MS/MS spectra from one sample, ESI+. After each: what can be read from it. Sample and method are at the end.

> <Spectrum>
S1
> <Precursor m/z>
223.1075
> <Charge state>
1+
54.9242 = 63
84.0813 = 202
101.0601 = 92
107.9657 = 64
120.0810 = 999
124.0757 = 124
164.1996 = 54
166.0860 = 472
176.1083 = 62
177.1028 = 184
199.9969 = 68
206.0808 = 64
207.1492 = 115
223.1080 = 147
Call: Likely Glycyl-phenylalanine, NCC(=O)NC(Cc1ccccc1)C(=O)O or a close isomer (C11H14N2O3, [M+H]+). Likely class: Carboxylic acids and derivatives. Observed at 0.8 min.
Peak formulas, by exact mass: m/z 84.0813 C5H10N+ | m/z 101.0601 C5H9O2+ | m/z 120.0810 C8H10N+ | m/z 124.0757 C7H10NO+ (C4H5NO2 lost) | m/z 166.0860 C9H12NO2+ (C2H3NO lost) | m/z 177.1028 C10H13N2O+ (CH2O2 lost) | m/z 206.0808 C11H12NO3+ (NH3 lost) | m/z 223.1080 C11H15N2O3+ (precursor)
Chance of each structure for C11H14N2O3 [M+H]+: Glycyl-phenylalanine, NCC(=O)NC(Cc1ccccc1)C(=O)O 0.89 | other 0.11

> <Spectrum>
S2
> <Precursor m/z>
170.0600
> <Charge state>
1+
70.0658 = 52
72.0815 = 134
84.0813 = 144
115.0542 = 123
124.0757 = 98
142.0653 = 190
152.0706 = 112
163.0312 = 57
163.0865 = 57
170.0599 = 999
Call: Ion formula C11H8NO+; adduct and structure open. This scan alone may not settle the call. Observed at 0.8 min.

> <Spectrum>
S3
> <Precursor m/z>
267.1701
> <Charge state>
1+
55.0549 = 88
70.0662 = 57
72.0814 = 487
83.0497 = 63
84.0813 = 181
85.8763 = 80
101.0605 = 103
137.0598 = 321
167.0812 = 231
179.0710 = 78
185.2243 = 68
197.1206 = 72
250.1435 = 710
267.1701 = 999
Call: Tentatively COc1cc(CCC(=O)NCCCCN)ccc1O (C14H22N2O3, [M+H]+). Likely class: Phenols. Observed at 0.8 min.
Peak formulas, by exact mass: m/z 55.0549 C4H7+ | m/z 70.0662 C4H8N+ | m/z 72.0814 C4H10N+ | m/z 83.0497 C5H7O+ | m/z 84.0813 C5H10N+ | m/z 101.0605 C5H9O2+ | m/z 137.0598 C8H9O2+ | m/z 167.0812 C8H11N2O2+ | m/z 179.0710 C10H11O3+ (C4H12N2 lost) | m/z 197.1206 C14H15N+• | m/z 250.1435 C14H20NO3+ (NH3 lost) | m/z 267.1701 C14H23N2O3+ (precursor)
Chance of each structure for C14H22N2O3 [M+H]+: COc1cc(CCC(=O)NCCCCN)ccc1O 0.60 | other 0.40

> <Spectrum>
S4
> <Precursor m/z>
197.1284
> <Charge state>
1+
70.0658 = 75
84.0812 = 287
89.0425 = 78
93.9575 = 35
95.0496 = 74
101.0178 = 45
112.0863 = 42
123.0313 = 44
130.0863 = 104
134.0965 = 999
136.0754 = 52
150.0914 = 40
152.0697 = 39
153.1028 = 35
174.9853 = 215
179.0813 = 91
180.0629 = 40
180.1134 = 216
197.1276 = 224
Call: Tentatively alpha-Amino-1H-pyrrole-1-hexanoic acid, NC(CCCCn1cccc1)C(=O)O (C10H16N2O2, [M+H]+). Likely class: Carboxylic acids and derivatives. Observed at 0.8 min.
Peak formulas, by exact mass: m/z 70.0658 C4H8N+ | m/z 84.0812 C5H10N+ | m/z 95.0496 C6H7O+ | m/z 130.0863 C6H12NO2+ (C4H5N lost) | m/z 134.0965 C9H12N+ (CH5NO2 lost) | m/z 136.0754 C8H10NO+ (C2H7NO lost) | m/z 197.1276 C10H17N2O2+ (precursor)
Chance of each structure for C10H16N2O2 [M+H]+: alpha-Amino-1H-pyrrole-1-hexanoic acid, NC(CCCCn1cccc1)C(=O)O 0.68 | other 0.32

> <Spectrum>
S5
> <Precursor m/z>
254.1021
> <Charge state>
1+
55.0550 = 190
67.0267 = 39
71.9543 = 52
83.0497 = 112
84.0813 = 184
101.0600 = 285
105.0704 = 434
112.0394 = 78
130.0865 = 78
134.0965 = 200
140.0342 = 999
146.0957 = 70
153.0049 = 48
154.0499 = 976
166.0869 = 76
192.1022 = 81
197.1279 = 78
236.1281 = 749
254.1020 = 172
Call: Likely formula C12H15NO5 ([M+H]+, ion C12H16NO5+). Observed at 0.9 min.
Peak formulas, by exact mass: m/z 55.0550 C4H7+ | m/z 83.0497 C5H7O+ | m/z 84.0813 C5H10N+ | m/z 101.0600 C5H9O2+ | m/z 105.0704 C8H9+ | m/z 112.0394 C5H6NO2+ | m/z 130.0865 C6H12NO2+ | m/z 134.0965 C9H12N+ | m/z 140.0342 C6H6NO3+ | m/z 146.0957 C10H12N+ | m/z 154.0499 C7H8NO3+ | m/z 166.0869 C9H12NO2+ (C3H4O3 lost) | m/z 192.1022 C11H14NO2+ (CH2O3 lost) | m/z 254.1020 C12H16NO5+ (precursor)

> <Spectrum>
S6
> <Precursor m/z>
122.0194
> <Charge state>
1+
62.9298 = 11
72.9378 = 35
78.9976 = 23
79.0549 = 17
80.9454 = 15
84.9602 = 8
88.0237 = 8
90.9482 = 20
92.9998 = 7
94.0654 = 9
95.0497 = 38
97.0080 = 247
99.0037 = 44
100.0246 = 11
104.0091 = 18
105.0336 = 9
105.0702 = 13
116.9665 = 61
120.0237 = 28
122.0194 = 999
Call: No annotation. Observed at 0.9 min.

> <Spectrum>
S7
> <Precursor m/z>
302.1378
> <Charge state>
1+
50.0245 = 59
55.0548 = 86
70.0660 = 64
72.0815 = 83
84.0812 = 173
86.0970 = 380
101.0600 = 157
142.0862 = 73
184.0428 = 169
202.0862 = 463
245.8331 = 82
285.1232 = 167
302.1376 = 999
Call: Tentative composition C17H20NO4+. The call may need more than this one scan. Observed at 0.9 min.
Peak formulas, by exact mass: m/z 55.0548 C4H7+ | m/z 70.0660 C4H8N+ | m/z 72.0815 C4H10N+ | m/z 84.0812 C5H10N+ | m/z 86.0970 C5H12N+ | m/z 101.0600 C5H9O2+ | m/z 142.0862 C7H12NO2+ | m/z 202.0862 C12H12NO2+ | m/z 302.1376 C17H20NO4+ (precursor)

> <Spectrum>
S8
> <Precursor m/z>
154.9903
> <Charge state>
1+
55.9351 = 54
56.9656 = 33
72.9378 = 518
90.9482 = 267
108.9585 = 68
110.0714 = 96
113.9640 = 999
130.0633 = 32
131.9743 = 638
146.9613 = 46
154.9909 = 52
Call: Likely inorganic or metal-containing ion. Observed at 0.9 min.

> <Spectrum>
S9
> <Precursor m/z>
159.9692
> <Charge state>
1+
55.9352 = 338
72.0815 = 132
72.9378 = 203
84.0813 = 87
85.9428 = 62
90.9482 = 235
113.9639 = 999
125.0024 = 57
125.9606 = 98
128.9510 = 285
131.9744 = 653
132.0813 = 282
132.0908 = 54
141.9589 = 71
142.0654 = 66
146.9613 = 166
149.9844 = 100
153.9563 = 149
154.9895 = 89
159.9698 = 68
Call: Likely inorganic or metal-containing ion. Observed at 1.0 min.

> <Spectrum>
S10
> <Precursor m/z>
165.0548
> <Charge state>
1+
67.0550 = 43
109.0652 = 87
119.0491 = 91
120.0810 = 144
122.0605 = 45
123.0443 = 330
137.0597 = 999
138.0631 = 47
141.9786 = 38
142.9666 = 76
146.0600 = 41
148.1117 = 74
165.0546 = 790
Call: Ranked ion formulas (unconfirmed): C9H9O3+ (53% of fragment height). Assuming C9H9O3+: assigned ions: 137.0597 C8H9O2+, 123.0443 C7H7O2+, 119.0491 C8H7O+, 109.0652 C7H9O+, 67.0550 C5H7+. Neutral losses: CO to 137.0597, C2H2O to 123.0443. Observed at 1.1 min.

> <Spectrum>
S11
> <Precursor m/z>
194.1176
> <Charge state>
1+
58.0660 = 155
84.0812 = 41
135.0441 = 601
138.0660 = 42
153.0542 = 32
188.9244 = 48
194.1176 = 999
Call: Likely formula C11H16NO2 ([M]+, ion C11H16NO2+). Observed at 1.1 min.
Peak formulas, by exact mass: m/z 58.0660 C3H8N+ | m/z 84.0812 C5H10N+ | m/z 135.0441 C8H7O2+ (C3H9N lost) | m/z 194.1176 C11H16NO2+ (precursor)
Chance of each structure for C11H16NO2 [M]+: (4-carboxyphenyl)methyl-trimethylazanium, C[N+](C)(C)Cc1ccc(C(=O)O)cc1 0.48 | (3-carboxyphenyl)methyl-trimethylazanium, C[N+](C)(C)Cc1cccc(C(=O)O)c1 0.03 | other 0.49

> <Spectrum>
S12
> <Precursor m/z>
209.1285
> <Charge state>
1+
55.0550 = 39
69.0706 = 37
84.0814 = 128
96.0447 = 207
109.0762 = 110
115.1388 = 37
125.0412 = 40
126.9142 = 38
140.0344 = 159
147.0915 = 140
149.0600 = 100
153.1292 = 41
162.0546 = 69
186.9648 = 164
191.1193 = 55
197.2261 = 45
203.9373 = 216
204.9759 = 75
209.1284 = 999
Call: Tentative composition C11H17N2O2+. This scan alone may not settle the call. Observed at 1.1 min.

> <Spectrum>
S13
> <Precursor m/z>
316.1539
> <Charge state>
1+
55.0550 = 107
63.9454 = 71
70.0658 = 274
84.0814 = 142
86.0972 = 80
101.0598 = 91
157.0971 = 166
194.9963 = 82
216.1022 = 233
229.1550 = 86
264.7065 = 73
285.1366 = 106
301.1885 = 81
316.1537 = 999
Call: Ion formula C18H22NO4+; adduct and structure open. This scan alone may not settle the call. Observed at 1.1 min.
Peak formulas, by exact mass: m/z 55.0550 C4H7+ | m/z 70.0658 C4H8N+ | m/z 84.0814 C5H10N+ | m/z 86.0972 C5H12N+ | m/z 101.0598 C5H9O2+ | m/z 216.1022 C13H14NO2+ | m/z 285.1366 C17H19NO3+• | m/z 316.1537 C18H22NO4+ (precursor)

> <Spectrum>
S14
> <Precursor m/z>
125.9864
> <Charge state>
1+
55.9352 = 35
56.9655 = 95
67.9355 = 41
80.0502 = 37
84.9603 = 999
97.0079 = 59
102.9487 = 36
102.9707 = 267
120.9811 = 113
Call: Reads as calcium adduct ion (CaC3H4NO2+). Observed at 1.2 min.

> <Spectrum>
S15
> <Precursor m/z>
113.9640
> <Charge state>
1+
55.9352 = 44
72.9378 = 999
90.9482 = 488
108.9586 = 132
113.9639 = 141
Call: Reads as iron adduct ion (FeC2H4NO+). Observed at 1.3 min.

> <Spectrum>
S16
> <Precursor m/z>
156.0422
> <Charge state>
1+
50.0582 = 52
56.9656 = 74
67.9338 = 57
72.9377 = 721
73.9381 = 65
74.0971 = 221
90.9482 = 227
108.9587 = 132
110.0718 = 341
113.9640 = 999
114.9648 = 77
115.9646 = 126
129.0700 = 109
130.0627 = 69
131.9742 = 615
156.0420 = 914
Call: Unknown. Observed at 1.3 min.

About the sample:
Sample origin: Rattus norvegicus
Instrument: Q Exactive
Strain: Sprague Dawley
Extract: methanol-water methanol-water (1:1)
Treatment: prebiotic diet (GOS and polydextrose)
Latitude and longitude as deposited: 42.06 N, 87.67 W
Time: time point 1
Method: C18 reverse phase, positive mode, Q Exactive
Material: feces
Data set: ONR Primary - Stool and Plasma
Accession: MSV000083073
